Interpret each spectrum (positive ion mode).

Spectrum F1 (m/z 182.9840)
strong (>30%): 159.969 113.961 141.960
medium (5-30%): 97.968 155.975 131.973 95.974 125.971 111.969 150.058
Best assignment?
Likely inorganic or metal-containing ion. tR 60 s.

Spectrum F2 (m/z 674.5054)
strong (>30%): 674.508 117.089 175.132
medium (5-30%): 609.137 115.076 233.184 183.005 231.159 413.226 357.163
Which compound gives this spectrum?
Composition C33H72NO12+; not identified further. A better scan would help confirm this. tR 316 s.

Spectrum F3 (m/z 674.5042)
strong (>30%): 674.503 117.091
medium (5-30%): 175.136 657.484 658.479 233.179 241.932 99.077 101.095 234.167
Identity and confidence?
Composition C33H72NO12+; not identified further. A better scan would help confirm this. tR 317 s.

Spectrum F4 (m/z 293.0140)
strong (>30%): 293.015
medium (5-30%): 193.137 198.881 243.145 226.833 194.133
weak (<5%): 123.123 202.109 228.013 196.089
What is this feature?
Composition C9H10N4NaO2S2+; not identified further. This ion alone may not settle the call. tR 151 s.

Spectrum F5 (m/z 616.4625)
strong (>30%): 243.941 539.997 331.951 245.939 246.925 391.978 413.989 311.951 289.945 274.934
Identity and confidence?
Tentative composition C30H66NO11+. A better scan would help confirm this. Some main peaks are unassigned, so the spectrum may be mixed. tR 298 s.

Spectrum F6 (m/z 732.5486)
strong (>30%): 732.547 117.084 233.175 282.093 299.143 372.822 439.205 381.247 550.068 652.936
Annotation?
Tentative composition C36H78NO13+. A better scan would help confirm this. Some main peaks are unassigned, so the spectrum may be mixed. tR 331 s.

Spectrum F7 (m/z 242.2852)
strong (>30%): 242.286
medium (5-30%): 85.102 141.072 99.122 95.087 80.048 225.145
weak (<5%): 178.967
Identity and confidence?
Small ions: 85.102 C6H13+. No formula scored well. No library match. tR 301 s.

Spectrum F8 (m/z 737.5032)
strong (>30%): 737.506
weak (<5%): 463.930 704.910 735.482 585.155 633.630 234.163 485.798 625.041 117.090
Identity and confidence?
Composition C36H74NaO13+; not identified further. This ion alone may not settle the call. tR 331 s.

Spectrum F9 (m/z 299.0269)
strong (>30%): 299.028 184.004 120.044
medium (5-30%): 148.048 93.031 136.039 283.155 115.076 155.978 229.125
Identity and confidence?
Ion C10H11N4O3S2+, likely [M+H]+ of C10H10N4O3S2; structure open. tR 163 s.
Structure candidates for C10H10N4O3S2 [M+H]+, most likely first: Cc1nnc(NS(=O)(=O)c2ccc(NC=O)cc2)s1 (in silico): 0.18; 4-[(5-methyl-1,3,4-thiadiazol-2-yl)sulfamoyl]benzamide, Cc1nnc(NS(=O)(=O)c2ccc(C(N)=O)cc2)s1: 0.03; not listed: 0.79
Fragment ions: 299.028 C10H11N4O3S2+ precursor; 184.004 C5H4N4O2S+•; 155.978 C2H6NO3S2+; 136.039 C7H6NO2+; 120.044 C7H6NO+; 93.031 C4H3N3+•

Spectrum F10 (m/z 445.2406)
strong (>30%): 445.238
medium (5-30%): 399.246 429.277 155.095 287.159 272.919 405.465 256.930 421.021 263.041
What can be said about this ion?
Tentative composition C20H38NaO9+. A better scan would help confirm this. tR 301 s.

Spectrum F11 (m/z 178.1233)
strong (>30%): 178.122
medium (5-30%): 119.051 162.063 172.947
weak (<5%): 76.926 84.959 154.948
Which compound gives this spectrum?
Composition C11H16NO+; not identified further. A better scan would help confirm this. tR 277 s.

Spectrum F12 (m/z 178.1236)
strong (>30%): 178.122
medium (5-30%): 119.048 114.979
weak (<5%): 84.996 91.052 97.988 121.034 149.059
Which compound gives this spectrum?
Composition C11H16NO+; not identified further. A better scan would help confirm this. tR 313 s.

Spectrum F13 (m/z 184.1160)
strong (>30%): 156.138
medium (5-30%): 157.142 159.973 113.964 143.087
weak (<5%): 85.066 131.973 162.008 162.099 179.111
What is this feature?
Likely inorganic or metal-containing ion. A better scan would help confirm this. tR 198 s.

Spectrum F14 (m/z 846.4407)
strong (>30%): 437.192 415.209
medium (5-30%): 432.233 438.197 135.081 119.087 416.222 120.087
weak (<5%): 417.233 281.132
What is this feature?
Tentative composition C48H64NO12+. This ion alone may not settle the call. tR 312 s.
Fragment ions: 437.192 C26H29O6+; 432.233 C31H30NO+; 416.222 C27H30NO3+; 415.209 C24H31O6+; 135.081 C9H11O+

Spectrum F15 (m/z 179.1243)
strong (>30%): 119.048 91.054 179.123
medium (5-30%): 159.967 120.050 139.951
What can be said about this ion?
Tentative composition C9H17NNaO+. The selected precursor is its M+1 isotope peak. tR 112 s.

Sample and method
Sample origin: Homo sapiens
Instrument: maXis
Preparation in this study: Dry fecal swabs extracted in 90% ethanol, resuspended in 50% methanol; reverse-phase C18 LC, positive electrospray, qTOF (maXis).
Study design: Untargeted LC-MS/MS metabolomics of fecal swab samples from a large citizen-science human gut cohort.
Material: feces
Extract: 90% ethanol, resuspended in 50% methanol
Project: AmericanGut3K dataset
Tags: Fecal
